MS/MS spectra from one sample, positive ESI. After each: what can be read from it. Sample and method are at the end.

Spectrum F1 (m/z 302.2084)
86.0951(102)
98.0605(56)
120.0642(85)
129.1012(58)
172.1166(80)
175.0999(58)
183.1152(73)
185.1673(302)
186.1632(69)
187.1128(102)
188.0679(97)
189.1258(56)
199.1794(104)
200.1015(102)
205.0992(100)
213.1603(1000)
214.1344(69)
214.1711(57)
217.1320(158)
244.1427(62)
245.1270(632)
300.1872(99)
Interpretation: Best ion formula, uncertain: C14H28N3O4+. Elutes at 1.1 min.
Peak formulas, by exact mass: 86.0951: C5H12N+; 98.0605: C5H8NO+; 120.0642: C4H10NO3+; 129.1012: C6H13N2O+; 187.1128: C13H15O+; 188.0679: C6H10N3O4+; 199.1794: C11H23N2O+; 200.1015: C8H14N3O3+; 213.1603: C11H21N2O2+ (C3H7NO2 lost); 214.1344: C13H16N3+ (CH12O4 lost); 217.1320: C13H17N2O+ (CH11NO3 lost)

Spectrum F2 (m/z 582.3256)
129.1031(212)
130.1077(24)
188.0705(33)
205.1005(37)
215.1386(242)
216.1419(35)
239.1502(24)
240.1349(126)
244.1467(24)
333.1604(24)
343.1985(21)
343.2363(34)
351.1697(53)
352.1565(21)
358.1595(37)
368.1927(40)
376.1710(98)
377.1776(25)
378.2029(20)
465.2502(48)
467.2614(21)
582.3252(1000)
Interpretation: Ion C26H44N7O8+, likely [M+H]+ of C26H43N7O8; structure open. This scan alone may not settle the call. Elutes at 1.1 min.
Peak formulas, by exact mass: 129.1031: C6H13N2O+; 188.0705: C11H10NO2+; 205.1005: C16H13+; 215.1386: C10H19N2O3+; 240.1349: C11H18N3O3+; 244.1467: C14H18N3O+; 351.1697: C16H23N4O5+; 352.1565: C10H22N7O7+; 358.1595: C15H24N3O7+; 582.3252: precursor
Chance of each structure for C26H43N7O8 [M+H]+: CC(C)C(NC(=O)C1CCCN1C(=O)C(CCCCN)NC(=O)C(CCC(N)=O)NC(=O)C1CCC(=O)N1)C(=O)O (in silico) 11%; none of these 89%

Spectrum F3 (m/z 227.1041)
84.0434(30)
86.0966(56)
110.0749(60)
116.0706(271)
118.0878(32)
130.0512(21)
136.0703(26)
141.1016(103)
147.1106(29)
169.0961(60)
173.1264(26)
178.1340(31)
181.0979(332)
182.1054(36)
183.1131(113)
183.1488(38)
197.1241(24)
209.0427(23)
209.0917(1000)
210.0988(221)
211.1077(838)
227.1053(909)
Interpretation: Mass differences fit CO2 to 183.1131, CH2O2 to 181.0979. Formula candidates: C10H15N2O4+ 0.73. If right, neutral C10H14N2O4, [M+H]+. Under C10H15N2O4+: fragment formulas: 209.0917 C10H13N2O3+, 183.1131 C9H15N2O2+, 181.0979 C9H13N2O2+, 169.0961 C8H13N2O2+, 141.1016 C7H13N2O+, 116.0706 C5H10NO2+, 86.0966 C5H12N+. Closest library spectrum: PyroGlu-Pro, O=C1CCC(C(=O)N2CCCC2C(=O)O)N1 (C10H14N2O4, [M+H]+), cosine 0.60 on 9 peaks; too weak to name it. Elutes at 0.9 min.

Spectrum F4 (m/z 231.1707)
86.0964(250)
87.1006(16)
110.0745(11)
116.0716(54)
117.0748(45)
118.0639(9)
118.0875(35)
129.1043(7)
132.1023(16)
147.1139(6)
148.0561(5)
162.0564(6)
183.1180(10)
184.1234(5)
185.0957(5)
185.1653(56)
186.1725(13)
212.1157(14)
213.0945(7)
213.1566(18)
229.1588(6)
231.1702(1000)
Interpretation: Ion C11H23N2O3+, likely [M+H]+ of C11H22N2O3; structure open. Likely class: Carboxylic acids and derivatives. Elutes at 1.1 min.
Peak formulas, by exact mass: 86.0964: C5H12N+; 116.0716: C5H10NO2+; 118.0875: C5H12NO2+; 132.1023: C6H14NO2+ (C5H9NO lost); 185.1653: C10H21N2O+ (CH2O2 lost); 231.1702: precursor
Chance of each structure for C11H22N2O3 [M+H]+: CCCCNCC(=O)NC(C(=O)O)C(C)C 30%; Leucylvaline, CC(C)CC(N)C(=O)NC(C(=O)O)C(C)C 12%; H-Ile-Val-OH, CCC(C)C(N)C(=O)NC(C(=O)O)C(C)C 7%; Valylleucine, CC(C)CC(NC(=O)C(N)C(C)C)C(=O)O 4%; none of these 47%

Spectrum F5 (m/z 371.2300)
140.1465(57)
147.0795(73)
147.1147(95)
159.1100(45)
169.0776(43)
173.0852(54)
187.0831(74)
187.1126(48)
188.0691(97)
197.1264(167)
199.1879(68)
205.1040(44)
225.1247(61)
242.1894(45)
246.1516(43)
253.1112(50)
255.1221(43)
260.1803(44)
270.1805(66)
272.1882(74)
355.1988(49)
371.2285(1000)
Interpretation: Best ion formula, uncertain: C17H31N4O5+. This scan alone may not settle the call. Elutes at 1.1 min.
Peak formulas, by exact mass: 147.0795: C10H11O+; 147.1147: C11H15+; 169.0776: C11H9N2+; 187.0831: C6H11N4O3+; 187.1126: C13H15O+; 188.0691: C11H10NO2+; 270.1805: C13H24N3O3+; 272.1882: C14H26NO4+ (C3H5N3O lost); 355.1988: C16H27N4O5+ (CH4 lost); 371.2285: precursor

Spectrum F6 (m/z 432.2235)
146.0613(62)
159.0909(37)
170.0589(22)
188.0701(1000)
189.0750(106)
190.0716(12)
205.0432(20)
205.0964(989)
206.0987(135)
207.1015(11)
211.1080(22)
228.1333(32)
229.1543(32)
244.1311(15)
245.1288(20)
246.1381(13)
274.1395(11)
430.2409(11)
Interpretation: [M+H]+ of C21H29N5O5; a weak lead is CC(C)CC(NC(=O)C(N)CC(N)=O)C(=O)NC(Cc1c[nH]c2ccccc12)C(=O)O or something close to it. Elutes at 1.0 min.
Peak formulas, by exact mass: 146.0613: C9H8NO+; 188.0701: C11H10NO2+; 205.0964: C11H13N2O2+
Chance of each structure for C21H29N5O5 [M+H]+: CC(C)CC(NC(=O)C(N)CC(N)=O)C(=O)NC(Cc1c[nH]c2ccccc12)C(=O)O 23%; CCC(C)C(NC(=O)C(N)CC(N)=O)C(=O)NC(Cc1c[nH]c2ccccc12)C(=O)O 7%; none of these 70%

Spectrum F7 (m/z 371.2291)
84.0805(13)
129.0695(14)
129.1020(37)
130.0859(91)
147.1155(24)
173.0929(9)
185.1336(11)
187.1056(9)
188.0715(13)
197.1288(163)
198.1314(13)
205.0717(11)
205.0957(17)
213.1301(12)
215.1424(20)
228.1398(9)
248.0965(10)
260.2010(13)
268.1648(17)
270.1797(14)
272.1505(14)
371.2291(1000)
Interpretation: Best ion formula, uncertain: C17H31N4O5+. This scan alone may not settle the call. Elutes at 0.9 min.
Peak formulas, by exact mass: 84.0805: C5H10N+; 129.0695: C10H9+; 129.1020: C6H13N2O+; 130.0859: C6H12NO2+; 147.1155: C11H15+; 173.0929: C7H13N2O3+; 185.1336: C14H17+; 187.1056: C8H15N2O3+; 188.0715: C11H10NO2+; 197.1288: C10H17N2O2+; 215.1424: C15H19O+; 228.1398: C15H18NO+; 268.1648: C13H22N3O3+; 270.1797: C13H24N3O3+; 272.1505: C13H22NO5+ (C4H9N3 lost); 371.2291: precursor

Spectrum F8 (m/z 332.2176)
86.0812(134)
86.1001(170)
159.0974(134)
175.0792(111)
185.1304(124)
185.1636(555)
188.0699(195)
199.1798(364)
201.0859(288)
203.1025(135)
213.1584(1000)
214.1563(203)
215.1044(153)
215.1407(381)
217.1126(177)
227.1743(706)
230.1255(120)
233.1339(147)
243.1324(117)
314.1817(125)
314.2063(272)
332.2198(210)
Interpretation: Ion C15H30N3O5+, likely [M+H]+ of C15H29N3O5; structure open. This scan alone may not settle the call. Elutes at 1.1 min.
Peak formulas, by exact mass: 185.1636: C10H21N2O+; 199.1798: C11H23N2O+; 201.0859: C8H13N2O4+; 203.1025: C8H15N2O4+; 213.1584: C11H21N2O2+; 227.1743: C12H23N2O2+; 243.1324: C11H19N2O4+ (C4H11NO lost); 314.2063: C15H28N3O4+ (H2O lost); 332.2198: precursor
Chance of each structure for C15H29N3O5 [M+H]+: Leu-Val-Thr, CC(C)CC(N)C(=O)NC(C(=O)NC(C(=O)O)C(C)O)C(C)C 11%; Ile-Val-Thr, CCC(C)C(N)C(=O)NC(C(=O)NC(C(=O)O)C(C)O)C(C)C 6%; none of these 83%

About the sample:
Organism or sample type: Staphylococcus epidermidis
Instrument: maXis
Material: bacterial culture supernatant extract
Medium: Tryptic Soy Broth
Extract: methanol
Setting: healthy human skin isolate
Data set: Staphylococcus healthy skin isolates
